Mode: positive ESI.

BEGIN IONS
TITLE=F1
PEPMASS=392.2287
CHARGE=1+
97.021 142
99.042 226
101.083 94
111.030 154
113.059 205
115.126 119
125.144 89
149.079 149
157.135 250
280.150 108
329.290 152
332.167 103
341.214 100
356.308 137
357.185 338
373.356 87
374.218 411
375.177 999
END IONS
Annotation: Ion formula probably C19H30N5O4+. This scan alone may not settle the call. Some main peaks are unassigned, so the spectrum may be mixed. Observed at 102 s.

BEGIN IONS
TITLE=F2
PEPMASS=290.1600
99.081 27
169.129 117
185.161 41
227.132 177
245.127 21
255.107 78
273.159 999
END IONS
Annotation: The ion is C13H24NO6+. This scan alone may not settle the call. Confidence 0.97. Observed at 108 s.

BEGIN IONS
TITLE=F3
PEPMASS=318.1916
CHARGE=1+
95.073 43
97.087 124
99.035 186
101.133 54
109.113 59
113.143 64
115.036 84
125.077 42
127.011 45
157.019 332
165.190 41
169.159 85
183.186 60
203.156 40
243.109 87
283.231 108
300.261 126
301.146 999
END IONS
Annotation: The ion is C15H28NO6+. This scan alone may not settle the call. Some main peaks are unassigned, so the spectrum may be mixed. Observed at 112 s.

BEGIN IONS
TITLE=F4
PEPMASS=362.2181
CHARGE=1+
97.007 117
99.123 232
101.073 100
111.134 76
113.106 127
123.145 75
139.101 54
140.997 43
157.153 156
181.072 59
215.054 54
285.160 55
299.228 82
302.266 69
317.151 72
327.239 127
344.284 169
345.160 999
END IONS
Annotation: The ion is C17H32NO7+. This scan alone may not settle the call. Some main peaks are unassigned, so the spectrum may be mixed. Observed at 125 s.

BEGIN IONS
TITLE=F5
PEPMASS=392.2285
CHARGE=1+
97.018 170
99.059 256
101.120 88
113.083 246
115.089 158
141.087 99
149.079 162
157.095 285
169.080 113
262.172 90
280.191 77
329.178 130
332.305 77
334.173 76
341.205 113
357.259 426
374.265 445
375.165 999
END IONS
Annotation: Ion formula probably C18H34NO8+. This scan alone may not settle the call. Some main peaks are unassigned, so the spectrum may be mixed. Observed at 128 s.

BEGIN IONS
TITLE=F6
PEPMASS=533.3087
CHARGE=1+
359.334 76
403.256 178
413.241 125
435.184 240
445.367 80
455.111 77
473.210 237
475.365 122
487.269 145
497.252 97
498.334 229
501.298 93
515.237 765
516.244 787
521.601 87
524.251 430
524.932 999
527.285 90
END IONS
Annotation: Ion formula probably C30H45O8+. This scan alone may not settle the call. Some main peaks are unassigned, so the spectrum may be mixed. Observed at 131 s.

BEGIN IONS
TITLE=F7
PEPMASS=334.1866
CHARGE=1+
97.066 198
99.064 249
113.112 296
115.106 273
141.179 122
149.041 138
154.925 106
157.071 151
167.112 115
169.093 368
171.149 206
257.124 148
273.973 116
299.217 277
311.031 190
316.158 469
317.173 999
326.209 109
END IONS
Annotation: The ion is C15H28NO7+. This scan alone may not settle the call. Some main peaks are unassigned, so the spectrum may be mixed. Observed at 134 s.

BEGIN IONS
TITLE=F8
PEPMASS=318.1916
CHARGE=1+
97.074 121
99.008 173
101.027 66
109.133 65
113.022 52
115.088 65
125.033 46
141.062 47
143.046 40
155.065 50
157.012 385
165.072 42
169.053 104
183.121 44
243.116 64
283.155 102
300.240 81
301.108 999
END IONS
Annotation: The ion is C15H28NO6+. This scan alone may not settle the call. Some main peaks are unassigned, so the spectrum may be mixed. Observed at 134 s.

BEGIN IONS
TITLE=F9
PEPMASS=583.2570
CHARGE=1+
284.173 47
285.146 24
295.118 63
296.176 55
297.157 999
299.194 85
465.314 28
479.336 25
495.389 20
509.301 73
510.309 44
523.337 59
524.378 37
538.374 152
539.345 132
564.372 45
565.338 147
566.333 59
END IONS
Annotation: Ion formula probably C33H35N4O6+. This scan alone may not settle the call. Confidence 0.84. Observed at 140 s.
Fragment ions: m/z 297.157 C13H21N4O4+ | m/z 296.176 C18H22N3O+

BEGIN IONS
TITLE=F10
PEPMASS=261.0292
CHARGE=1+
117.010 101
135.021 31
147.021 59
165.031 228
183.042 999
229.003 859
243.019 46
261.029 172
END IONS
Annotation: Likely metal adduct ion. Confidence 0.72. Observed at 141 s.

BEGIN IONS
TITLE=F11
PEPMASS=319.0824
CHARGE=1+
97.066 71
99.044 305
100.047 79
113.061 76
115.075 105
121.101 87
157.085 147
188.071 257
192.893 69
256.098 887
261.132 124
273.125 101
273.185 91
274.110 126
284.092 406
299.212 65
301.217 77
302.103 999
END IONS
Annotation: Fragments with one fitting formula: 121.101 C9H13+, 115.075 C6H11O2+, 113.061 C6H9O2+, 97.066 C6H9O+. No confident formula. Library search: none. Observed at 142 s.

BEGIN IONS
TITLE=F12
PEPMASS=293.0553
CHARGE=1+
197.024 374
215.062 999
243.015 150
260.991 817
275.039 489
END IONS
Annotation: Likely inorganic or metal-containing ion. This scan alone may not settle the call. Confidence 0.78. Observed at 147 s.

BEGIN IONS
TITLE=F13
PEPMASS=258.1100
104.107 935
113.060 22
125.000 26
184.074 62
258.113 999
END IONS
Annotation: Candidate ion formulas, none certain: C8H21NO6P+ (87% of fragment height); C10H21KNO4+ (87% of fragment height). If C8H21NO6P+: assigned ions: 184.074 C5H15NO4P+, 104.107 C5H14NO+. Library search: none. Observed at 151 s.

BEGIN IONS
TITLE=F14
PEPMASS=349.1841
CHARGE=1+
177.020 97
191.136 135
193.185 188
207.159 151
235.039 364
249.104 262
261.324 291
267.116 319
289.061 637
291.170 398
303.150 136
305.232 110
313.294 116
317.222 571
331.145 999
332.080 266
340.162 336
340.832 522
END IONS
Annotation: Ion formula probably C14H30NaO8+. Another ion of the same compound would help confirm this. Some main peaks are unassigned, so the spectrum may be mixed. Observed at 155 s.

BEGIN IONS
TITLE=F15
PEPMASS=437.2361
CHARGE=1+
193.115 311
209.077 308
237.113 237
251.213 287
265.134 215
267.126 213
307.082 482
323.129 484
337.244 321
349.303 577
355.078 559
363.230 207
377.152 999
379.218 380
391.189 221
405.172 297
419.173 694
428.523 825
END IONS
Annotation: The ion is C18H38NaO10+. Another ion of the same compound would help confirm this. Observed at 155 s.

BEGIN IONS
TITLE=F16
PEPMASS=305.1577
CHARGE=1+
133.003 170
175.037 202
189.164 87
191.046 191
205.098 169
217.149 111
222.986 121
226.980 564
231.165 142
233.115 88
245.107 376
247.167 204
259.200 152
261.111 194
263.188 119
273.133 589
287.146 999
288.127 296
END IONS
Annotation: Ion formula probably C12H26NaO7+. Another ion of the same compound would help confirm this. Some main peaks are unassigned, so the spectrum may be mixed. Observed at 157 s.

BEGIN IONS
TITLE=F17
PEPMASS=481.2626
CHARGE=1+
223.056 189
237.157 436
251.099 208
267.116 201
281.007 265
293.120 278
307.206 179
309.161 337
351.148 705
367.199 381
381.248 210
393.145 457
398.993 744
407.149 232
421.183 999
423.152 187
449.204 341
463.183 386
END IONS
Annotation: Ion formula probably C20H42NaO11+. Another ion of the same compound would help confirm this. Observed at 158 s.

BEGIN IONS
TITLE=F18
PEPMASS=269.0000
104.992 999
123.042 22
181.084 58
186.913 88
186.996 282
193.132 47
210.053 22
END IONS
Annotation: Probably not a sample metabolite as such: salt cluster ion, C6H9O6Na4+. This scan alone may not settle the call. Confidence 0.90. Observed at 159 s.

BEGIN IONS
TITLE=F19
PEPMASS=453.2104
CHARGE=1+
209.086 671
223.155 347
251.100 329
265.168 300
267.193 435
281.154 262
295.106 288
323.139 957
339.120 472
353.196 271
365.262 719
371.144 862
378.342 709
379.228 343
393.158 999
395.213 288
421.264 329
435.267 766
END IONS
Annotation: Ion formula probably C21H34NaO9+. This scan alone may not settle the call. Some main peaks are unassigned, so the spectrum may be mixed. Observed at 162 s.

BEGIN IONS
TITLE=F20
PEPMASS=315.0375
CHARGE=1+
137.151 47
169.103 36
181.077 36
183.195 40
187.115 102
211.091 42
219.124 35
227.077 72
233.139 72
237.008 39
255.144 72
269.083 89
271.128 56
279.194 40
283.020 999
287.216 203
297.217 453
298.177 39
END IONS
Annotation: Likely inorganic or metal-containing ion. This scan alone may not settle the call. Confidence 0.78. Observed at 163 s.

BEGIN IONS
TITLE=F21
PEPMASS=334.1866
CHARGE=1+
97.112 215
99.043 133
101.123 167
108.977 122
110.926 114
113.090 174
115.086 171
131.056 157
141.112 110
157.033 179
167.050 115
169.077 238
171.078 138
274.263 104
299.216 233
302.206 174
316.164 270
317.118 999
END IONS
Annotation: The ion is C15H28NO7+. This scan alone may not settle the call. Some main peaks are unassigned, so the spectrum may be mixed. Observed at 167 s.

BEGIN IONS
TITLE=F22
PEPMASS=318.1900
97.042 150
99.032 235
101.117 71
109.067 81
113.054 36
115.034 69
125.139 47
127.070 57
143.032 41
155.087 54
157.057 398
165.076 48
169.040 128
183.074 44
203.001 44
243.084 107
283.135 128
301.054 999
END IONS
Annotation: The ion is C15H28NO6+. This scan alone may not settle the call. Some main peaks are unassigned, so the spectrum may be mixed. Observed at 170 s.

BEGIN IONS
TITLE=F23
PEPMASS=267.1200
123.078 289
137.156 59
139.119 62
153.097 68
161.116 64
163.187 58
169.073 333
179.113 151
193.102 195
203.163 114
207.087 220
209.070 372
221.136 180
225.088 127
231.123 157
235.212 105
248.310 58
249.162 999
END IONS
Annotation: Ion formula probably C12H20NaO5+. This scan alone may not settle the call. Some main peaks are unassigned, so the spectrum may be mixed. Observed at 171 s.

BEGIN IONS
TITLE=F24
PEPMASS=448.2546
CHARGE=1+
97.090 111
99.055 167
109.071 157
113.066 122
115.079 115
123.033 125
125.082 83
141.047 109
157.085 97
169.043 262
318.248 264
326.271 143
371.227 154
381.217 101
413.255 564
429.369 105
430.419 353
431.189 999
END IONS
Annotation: Ion formula probably C21H38NO9+. Another ion of the same compound would help confirm this. Some main peaks are unassigned, so the spectrum may be mixed. Observed at 176 s.

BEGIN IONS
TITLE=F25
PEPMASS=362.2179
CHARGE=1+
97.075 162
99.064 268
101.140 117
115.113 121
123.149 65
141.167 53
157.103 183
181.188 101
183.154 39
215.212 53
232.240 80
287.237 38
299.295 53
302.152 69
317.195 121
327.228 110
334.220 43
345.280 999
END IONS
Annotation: The ion is C17H32NO7+. This scan alone may not settle the call. Some main peaks are unassigned, so the spectrum may be mixed. Observed at 198 s.

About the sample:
Organism: Homo sapiens
MS platform: LTQ Velos ETD
This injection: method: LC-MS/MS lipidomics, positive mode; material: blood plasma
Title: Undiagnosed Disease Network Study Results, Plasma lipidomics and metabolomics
